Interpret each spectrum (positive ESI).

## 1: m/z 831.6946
97.896 (9); 125.000 (6) = C2H6O4P+; 161.024 (8) = C9H5O3+; 184.074 (100) = C5H15NO4P+; 185.079 (13); 186.079 (8); 257.961 (10); 309.321 (6); 335.267 (10); 368.271 (8); 401.235 (6); 402.969 (8); 410.010 (6); 440.975 (8); 469.296 (7); 478.200 (6); 530.246 (6); 540.285 (7); 561.603 (6); 662.637 (8); 689.647 (19); 718.110 (7)
Annotation: Tentative composition C47H96N2O7P+. Likely class: Glycerophospholipids. It comes off at 7.5 min.

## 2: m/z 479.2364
81.068 (12); 121.065 (11) = C8H9O+; 123.117 (35) = C9H15+; 124.119 (16); 136.051 (11); 141.015 (31); 184.073 (13) = C10H11NNaO+; 210.969 (11); 263.001 (12); 263.125 (100); 264.129 (23); 310.125 (58) = C13H21NNaO6+; 310.178 (12) = C18H25NNaO2+; 311.135 (15); 349.147 (12); 385.238 (17); 386.231 (13) = C21H33NNaO4+ (loss of CH3NO4); 387.209 (19) = C16H32N2NaO7+ (loss of C6H4O); 432.237 (11); 433.231 (13) = C21H34N2NaO6+ (loss of CH2O2); 477.358 (18); 479.241 (13) = precursor
Annotation: Ion C22H36N2NaO8+, likely [M+Na]+ of C22H36N2O8; structure open. A better scan would help confirm this. It comes off at 7.7 min.

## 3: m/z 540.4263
77.038 (8) = C6H5+; 84.090 (10); 85.066 (9) = C5H9O+; 102.091 (20) = C5H12NO+; 123.119 (14); 128.124 (8); 129.128 (8) = C8H17O+; 131.082 (8); 169.075 (7); 283.263 (25) = C18H35O2+; 300.287 (10); 339.275 (7); 340.320 (100) = C21H42NO2+; 341.320 (29); 342.324 (10); 343.712 (8); 344.261 (8); 366.335 (19) = C23H44NO2+; 367.342 (11); 445.096 (9); 537.249 (10); 540.431 (10) = precursor
Annotation: Tentative composition C31H58NO6+. It comes off at 7.8 min.

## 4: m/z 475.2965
84.093 (5); 91.053 (6) = C7H7+; 115.052 (4); 116.902 (4); 143.096 (5); 147.116 (11) = C11H15+; 158.131 (4); 175.020 (4); 220.977 (4); 251.047 (100); 252.048 (40); 252.120 (4); 256.007 (4); 307.109 (94) = C16H20O4P+; 308.113 (19); 309.116 (6); 309.968 (4); 310.115 (4); 363.172 (50) = C20H28O4P+; 364.180 (17); 381.176 (5); 419.232 (7) = C24H36O4P+ (loss of C4H8)
Annotation: Tentatively bis(2,4-ditert-butylphenyl) hydrogen phosphate, CC(C)(C)c1ccc(OP(=O)(O)Oc2ccc(C(C)(C)C)cc2C(C)(C)C)c(C(C)(C)C)c1 (C28H43O4P, [M+H]+). Likely class: Organic phosphoric acids and derivatives. It comes off at 8.3 min.
Candidates for C28H43O4P [M+H]+, with the chance of each: bis(2,4-ditert-butylphenyl) hydrogen phosphate, CC(C)(C)c1ccc(OP(=O)(O)Oc2ccc(C(C)(C)C)cc2C(C)(C)C)c(C(C)(C)C)c1, p=67% | not listed, p=33%

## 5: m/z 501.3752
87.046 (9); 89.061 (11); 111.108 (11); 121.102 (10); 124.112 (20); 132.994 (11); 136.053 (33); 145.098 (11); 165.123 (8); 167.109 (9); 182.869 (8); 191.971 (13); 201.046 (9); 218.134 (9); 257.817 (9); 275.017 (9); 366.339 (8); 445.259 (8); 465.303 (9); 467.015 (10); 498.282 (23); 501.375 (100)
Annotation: Fragments with one fitting formula: 124.112 C8H14N+, 121.102 C9H13+, 89.061 C4H9O2+. Commonly read as 89.061 (polyethylene glycol unit), though other structures fit. It comes off at 8.4 min.

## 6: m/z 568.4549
91.064 (7); 102.090 (8); 121.095 (6); 123.113 (13); 147.000 (6); 190.995 (6); 213.114 (6) = C11H17O4+; 267.264 (6); 296.250 (6); 306.140 (7); 310.307 (7); 311.293 (39) = C20H39O2+; 312.296 (14); 313.312 (6) = C20H41O2+; 328.321 (6) = C20H42NO2+; 368.350 (100) = C23H46NO2+; 369.353 (31); 370.361 (11); 371.769 (6); 394.365 (10) = C25H48NO2+; 460.193 (6); 568.455 (17) = precursor
Annotation: Tentative composition C33H62NO6+. A better scan would help confirm this. It comes off at 8.4 min.
Candidates for C33H61NO6 [M+H]+, with the chance of each: CCCCCCCCCCCCCCCCCC(=O)OCCN1C(C)(C)CC(OC(=O)CCC(=O)O)CC1(C)C (in silico), p=13% | not listed, p=87%

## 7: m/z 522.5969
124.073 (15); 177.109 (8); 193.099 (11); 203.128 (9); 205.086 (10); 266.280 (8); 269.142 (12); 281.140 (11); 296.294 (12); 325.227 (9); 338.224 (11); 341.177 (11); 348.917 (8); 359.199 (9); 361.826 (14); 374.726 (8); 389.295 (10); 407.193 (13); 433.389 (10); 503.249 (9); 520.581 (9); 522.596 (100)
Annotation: Tentative composition C36H76N+. It comes off at 8.6 min.

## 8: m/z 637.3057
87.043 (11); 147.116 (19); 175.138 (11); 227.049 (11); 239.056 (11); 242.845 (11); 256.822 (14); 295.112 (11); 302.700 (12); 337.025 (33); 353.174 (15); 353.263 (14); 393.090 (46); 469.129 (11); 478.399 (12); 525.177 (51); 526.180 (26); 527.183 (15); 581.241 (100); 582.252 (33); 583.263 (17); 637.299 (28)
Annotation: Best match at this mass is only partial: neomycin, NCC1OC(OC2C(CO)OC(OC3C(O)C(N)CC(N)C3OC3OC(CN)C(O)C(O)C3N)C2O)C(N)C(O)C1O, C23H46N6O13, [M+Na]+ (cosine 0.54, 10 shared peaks). Losses from the precursor: C4H8 to 581.241. Fragments with one fitting formula: 87.043 C4H7O2+. It comes off at 8.7 min.

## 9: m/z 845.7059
87.043 (6); 112.017 (5) = CH7NO3P+; 184.074 (100) = C5H15NO4P+; 185.075 (12); 216.098 (5) = C6H19NO5P+; 222.107 (7); 257.150 (7); 292.297 (5); 314.826 (5); 361.326 (5); 404.885 (5); 443.742 (5); 454.959 (5); 459.831 (8); 547.014 (5); 579.535 (5); 661.614 (11); 661.674 (6); 662.613 (5); 662.656 (6) = C47H84N+; 663.612 (5); 707.039 (6)
Annotation: A weak lead: PC O-40:2, C48H94NO7P, [M+NH4]+. A better scan would help confirm this. It comes off at 8.8 min.

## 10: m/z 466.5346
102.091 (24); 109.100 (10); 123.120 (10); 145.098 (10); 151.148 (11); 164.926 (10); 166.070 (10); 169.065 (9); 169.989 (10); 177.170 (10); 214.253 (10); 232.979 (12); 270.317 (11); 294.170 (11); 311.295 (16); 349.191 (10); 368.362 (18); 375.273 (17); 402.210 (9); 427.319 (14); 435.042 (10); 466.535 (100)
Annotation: Tentative composition C32H68N+. Much of the strong signal is not assigned to this ion. It comes off at 8.8 min.

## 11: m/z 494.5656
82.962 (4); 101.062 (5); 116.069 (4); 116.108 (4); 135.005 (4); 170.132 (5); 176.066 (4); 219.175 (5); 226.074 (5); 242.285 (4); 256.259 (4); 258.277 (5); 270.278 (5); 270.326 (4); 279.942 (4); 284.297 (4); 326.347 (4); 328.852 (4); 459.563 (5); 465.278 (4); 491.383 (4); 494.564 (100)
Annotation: Tentative composition C34H72N+. A better scan would help confirm this. It comes off at 8.9 min.

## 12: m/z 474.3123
97.079 (9); 138.909 (8); 139.073 (10); 169.070 (11); 174.046 (8); 184.073 (12); 203.092 (10); 207.104 (11); 215.019 (10); 250.061 (65) = C12H13NO3P+; 251.059 (9); 265.256 (10); 279.918 (9); 303.894 (9); 306.127 (55) = C16H21NO3P+; 307.130 (20); 362.187 (100) = C20H29NO3P+; 363.163 (21); 363.194 (20); 413.127 (18); 418.254 (17); 471.345 (8)
Annotation: Tentative composition C28H45NO3P+. Likely class: Benzene and substituted derivatives. A better scan would help confirm this. It comes off at 9.0 min.
Candidates for C28H44NO3P [M+H]+, with the chance of each: CC(C)(C)c1ccc(OP(N)(=O)Oc2ccc(C(C)(C)C)cc2C(C)(C)C)c(C(C)(C)C)c1 (in silico), p=11% | not listed, p=89%

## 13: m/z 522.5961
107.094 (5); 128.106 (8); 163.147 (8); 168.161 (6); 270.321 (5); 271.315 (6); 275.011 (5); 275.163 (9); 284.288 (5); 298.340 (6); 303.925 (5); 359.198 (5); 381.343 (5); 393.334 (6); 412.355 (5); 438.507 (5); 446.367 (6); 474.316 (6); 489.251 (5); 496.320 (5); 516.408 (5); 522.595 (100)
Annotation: Tentative composition C36H76N+. A better scan would help confirm this. It comes off at 9.1 min.

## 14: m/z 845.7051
86.096 (7) = C5H12N+; 87.043 (6); 112.078 (6); 184.072 (100) = C5H15NO4P+; 185.078 (12); 186.071 (8); 203.126 (9) = C10H19O4+; 309.173 (7); 360.318 (7); 371.187 (8); 419.209 (7); 438.236 (6); 465.234 (6); 490.065 (7); 661.619 (14) = C42H81N2O3+; 662.614 (14); 662.703 (8); 702.638 (9) = C45H84NO4+; 705.534 (7); 781.613 (7); 790.530 (6); 845.711 (7) = precursor
Annotation: A weak lead: PC O-40:2, C48H94NO7P, [M+NH4]+. A better scan would help confirm this. It comes off at 9.3 min.

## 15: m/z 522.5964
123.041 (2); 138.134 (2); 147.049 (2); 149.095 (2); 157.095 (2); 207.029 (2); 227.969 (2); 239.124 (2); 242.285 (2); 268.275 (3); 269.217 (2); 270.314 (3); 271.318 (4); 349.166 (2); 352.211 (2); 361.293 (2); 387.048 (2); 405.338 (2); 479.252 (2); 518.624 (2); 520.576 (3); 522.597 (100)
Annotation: Tentative composition C36H76N+. It comes off at 9.5 min.

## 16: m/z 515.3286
59.092 (4); 197.037 (8); 210.998 (4); 215.046 (5) = C9H12O4P+; 266.283 (4); 291.079 (38) = C15H16O4P+; 292.083 (8); 347.140 (64) = C19H24O4P+; 347.186 (4); 348.144 (16); 349.149 (12); 385.201 (5); 403.036 (5); 403.156 (5); 403.204 (100) = C23H32O4P+; 404.205 (20); 405.212 (7); 406.222 (5); 459.263 (16) = C27H40O4P+ (loss of C4H8); 459.323 (5); 460.270 (10); 461.267 (6)
Annotation: Ion C31H48O4P+, likely [M+H]+ of C31H47O4P; structure open. It comes off at 9.6 min.
Candidates for C31H47O4P [M+H]+, with the chance of each: CC(=O)CP(=O)(Oc1ccc(C(C)(C)C)cc1C(C)(C)C)Oc1ccc(C(C)(C)C)cc1C(C)(C)C (in silico), p=6% | CC(C)(C)c1cc2c(c(C(C)(C)C)c1)OP(=O)(O)Oc1c(cc(C(C)(C)C)cc1C(C)(C)C)CCC2, p=6% | not listed, p=88%

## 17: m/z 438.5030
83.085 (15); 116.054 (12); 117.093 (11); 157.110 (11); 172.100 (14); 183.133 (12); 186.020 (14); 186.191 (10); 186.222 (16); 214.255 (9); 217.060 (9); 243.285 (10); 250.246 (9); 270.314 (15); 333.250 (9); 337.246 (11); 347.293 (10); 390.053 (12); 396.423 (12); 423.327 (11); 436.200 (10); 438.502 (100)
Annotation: Tentative composition C30H64N+. Much of the strong signal is not assigned to this ion. It comes off at 9.6 min.

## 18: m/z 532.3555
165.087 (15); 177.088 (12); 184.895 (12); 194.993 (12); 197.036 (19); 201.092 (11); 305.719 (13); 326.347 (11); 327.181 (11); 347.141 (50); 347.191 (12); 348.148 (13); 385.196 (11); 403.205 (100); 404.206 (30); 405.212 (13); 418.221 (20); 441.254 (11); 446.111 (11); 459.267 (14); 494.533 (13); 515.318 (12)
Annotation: Tentative composition C33H46N3O3+. A better scan would help confirm this. It comes off at 9.6 min.

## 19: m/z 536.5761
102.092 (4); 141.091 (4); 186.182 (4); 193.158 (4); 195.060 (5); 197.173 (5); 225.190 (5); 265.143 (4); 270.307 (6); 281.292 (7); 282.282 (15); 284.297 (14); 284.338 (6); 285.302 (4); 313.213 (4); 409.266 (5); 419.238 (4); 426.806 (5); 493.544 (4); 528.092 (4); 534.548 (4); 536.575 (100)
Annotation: Tentative composition C36H74NO+. It comes off at 9.7 min.

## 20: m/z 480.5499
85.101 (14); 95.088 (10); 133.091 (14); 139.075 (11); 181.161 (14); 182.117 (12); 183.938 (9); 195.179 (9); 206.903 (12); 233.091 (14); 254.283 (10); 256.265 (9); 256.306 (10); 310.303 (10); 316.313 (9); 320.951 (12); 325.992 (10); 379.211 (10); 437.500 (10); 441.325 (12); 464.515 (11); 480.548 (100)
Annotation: Tentative composition C33H70N+. A better scan would help confirm this. It comes off at 9.7 min.

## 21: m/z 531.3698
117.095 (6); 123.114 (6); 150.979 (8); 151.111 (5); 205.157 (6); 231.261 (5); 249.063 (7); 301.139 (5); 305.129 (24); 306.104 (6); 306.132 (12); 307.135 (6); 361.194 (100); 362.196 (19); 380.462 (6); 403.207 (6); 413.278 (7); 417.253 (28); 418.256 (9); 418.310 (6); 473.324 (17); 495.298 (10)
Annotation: Tentative composition C32H51O6+. Much of the strong signal is not assigned to this ion. It comes off at 9.8 min.

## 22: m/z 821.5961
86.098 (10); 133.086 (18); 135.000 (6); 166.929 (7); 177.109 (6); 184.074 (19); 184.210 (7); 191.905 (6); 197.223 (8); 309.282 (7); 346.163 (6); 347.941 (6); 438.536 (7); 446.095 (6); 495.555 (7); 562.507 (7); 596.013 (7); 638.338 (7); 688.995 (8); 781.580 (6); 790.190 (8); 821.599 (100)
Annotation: Fragments with one fitting formula: 86.098 C5H12N+. It comes off at 9.9 min.

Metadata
Source given for the study: Homo sapiens
Mass spectrometer: maXis
Study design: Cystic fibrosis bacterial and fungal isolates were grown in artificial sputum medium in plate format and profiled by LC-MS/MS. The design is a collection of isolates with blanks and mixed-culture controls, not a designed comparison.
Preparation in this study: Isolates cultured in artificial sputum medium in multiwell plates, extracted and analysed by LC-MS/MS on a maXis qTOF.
Run details: material: culture; medium: artificial sputum medium
Data set: CF Strains ASM Media
